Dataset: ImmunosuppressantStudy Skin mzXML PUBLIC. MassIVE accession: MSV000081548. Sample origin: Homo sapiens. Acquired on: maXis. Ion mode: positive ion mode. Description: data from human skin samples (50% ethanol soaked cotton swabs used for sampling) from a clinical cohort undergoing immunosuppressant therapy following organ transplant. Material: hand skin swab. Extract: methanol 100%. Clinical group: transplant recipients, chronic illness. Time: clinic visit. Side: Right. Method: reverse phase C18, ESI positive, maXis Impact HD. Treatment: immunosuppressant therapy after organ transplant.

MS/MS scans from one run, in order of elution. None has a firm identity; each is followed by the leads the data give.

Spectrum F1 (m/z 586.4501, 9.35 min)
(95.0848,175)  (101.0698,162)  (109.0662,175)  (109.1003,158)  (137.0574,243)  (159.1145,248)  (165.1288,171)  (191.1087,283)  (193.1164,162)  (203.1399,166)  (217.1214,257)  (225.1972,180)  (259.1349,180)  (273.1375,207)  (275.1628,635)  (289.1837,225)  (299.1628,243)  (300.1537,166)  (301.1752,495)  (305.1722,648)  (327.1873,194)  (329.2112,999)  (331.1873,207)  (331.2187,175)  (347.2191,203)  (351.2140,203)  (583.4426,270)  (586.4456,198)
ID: By mass alone: 95.0848 C7H11+.

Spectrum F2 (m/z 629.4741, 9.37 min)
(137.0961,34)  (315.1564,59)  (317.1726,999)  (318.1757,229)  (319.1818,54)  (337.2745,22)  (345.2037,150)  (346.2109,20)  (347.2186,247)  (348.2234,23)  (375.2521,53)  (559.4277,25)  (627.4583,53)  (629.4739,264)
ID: Ion formula probably C37H66NaO6+. Another ion of the same compound would help confirm this. Confidence 0.65.

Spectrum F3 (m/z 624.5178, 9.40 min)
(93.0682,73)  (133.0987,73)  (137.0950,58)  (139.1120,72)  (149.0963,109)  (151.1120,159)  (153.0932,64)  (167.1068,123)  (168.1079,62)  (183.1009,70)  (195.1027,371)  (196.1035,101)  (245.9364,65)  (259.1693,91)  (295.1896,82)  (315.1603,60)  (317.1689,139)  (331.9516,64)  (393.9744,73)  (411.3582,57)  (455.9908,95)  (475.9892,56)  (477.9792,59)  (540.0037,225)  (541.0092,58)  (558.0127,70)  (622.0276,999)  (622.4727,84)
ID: Ion formula probably C37H70NO6+. A better scan would help confirm this. Some main peaks are unassigned, so the spectrum may be mixed.

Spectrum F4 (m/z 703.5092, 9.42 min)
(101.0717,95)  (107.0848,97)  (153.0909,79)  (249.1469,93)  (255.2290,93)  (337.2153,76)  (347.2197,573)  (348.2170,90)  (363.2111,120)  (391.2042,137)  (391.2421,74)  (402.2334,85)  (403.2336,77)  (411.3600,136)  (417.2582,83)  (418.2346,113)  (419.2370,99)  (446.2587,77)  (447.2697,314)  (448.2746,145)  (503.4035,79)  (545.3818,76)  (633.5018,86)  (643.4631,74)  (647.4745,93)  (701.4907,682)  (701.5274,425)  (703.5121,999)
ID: By mass alone: 107.0848 C8H11+, 101.0717 C4H9N2O+.

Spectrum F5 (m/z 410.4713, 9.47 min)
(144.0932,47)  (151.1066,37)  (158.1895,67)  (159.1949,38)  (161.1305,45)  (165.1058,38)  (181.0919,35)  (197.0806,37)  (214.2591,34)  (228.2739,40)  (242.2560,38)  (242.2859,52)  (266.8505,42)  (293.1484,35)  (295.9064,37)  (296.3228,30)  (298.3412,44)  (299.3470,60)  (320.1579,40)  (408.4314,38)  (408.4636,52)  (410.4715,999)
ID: Ion formula probably C28H60N+.

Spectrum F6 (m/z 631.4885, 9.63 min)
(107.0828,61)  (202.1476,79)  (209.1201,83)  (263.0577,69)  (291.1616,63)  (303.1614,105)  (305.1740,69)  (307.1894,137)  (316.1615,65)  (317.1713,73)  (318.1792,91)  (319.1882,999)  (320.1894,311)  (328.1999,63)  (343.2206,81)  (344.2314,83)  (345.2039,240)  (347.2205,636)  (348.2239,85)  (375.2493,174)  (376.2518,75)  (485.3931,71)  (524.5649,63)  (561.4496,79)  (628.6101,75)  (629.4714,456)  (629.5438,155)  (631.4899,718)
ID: Formula candidates: C34H67N2O8+ (score 0.19, explains 85%).

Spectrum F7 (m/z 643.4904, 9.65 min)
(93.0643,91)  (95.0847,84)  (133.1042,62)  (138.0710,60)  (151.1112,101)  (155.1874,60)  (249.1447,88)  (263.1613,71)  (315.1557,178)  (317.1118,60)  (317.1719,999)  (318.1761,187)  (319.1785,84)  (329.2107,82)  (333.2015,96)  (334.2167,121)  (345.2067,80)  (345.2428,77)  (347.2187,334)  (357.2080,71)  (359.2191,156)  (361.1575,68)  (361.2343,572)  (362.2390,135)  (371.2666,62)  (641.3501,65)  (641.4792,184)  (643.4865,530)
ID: Not annotated.

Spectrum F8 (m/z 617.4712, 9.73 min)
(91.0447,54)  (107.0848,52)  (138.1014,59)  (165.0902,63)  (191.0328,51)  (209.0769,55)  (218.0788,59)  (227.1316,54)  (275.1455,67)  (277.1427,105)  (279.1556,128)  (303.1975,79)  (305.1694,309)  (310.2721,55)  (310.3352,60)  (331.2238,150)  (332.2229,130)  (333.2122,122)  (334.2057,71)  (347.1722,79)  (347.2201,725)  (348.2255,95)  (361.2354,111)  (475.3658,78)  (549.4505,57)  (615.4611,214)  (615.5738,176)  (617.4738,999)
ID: By mass alone: 107.0848 C8H11+.

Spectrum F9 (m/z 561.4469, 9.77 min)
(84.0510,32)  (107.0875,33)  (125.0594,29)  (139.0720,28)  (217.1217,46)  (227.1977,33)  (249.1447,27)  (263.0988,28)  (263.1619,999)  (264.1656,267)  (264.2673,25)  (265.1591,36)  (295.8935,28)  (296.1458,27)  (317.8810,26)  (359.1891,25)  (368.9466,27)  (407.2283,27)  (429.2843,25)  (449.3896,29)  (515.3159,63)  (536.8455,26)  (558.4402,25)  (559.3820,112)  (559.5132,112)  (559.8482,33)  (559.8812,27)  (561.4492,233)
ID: Ion formula probably C35H61O5+. A better scan would help confirm this.

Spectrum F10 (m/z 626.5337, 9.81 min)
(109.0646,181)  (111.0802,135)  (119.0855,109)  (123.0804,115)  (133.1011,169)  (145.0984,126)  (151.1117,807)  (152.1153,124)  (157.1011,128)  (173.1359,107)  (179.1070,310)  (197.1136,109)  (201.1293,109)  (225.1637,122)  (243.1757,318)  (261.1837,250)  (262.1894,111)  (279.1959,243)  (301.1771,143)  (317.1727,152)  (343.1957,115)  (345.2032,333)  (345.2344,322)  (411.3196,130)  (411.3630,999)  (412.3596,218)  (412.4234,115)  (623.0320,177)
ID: By mass alone: 157.1011 C12H13+, 133.1011 C10H13+, 119.0855 C9H11+.

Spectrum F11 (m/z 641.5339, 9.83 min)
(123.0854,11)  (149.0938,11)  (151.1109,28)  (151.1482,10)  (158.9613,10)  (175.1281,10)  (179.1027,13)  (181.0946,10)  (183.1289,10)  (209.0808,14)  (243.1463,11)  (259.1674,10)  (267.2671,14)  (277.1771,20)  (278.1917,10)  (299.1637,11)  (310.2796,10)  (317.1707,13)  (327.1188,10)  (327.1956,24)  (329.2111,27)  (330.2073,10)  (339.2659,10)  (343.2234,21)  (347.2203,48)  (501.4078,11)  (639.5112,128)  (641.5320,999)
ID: Ion formula probably C38H73O7+. A better scan would help confirm this.

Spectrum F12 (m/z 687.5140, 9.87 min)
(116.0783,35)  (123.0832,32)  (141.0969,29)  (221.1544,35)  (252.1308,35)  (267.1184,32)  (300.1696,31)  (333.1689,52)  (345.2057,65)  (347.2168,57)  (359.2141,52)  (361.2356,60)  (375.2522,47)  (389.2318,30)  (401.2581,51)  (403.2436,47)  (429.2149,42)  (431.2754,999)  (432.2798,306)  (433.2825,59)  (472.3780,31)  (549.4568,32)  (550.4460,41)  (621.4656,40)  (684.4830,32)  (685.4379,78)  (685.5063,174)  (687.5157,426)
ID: Ion formula probably C42H71O7+. A better scan would help confirm this.
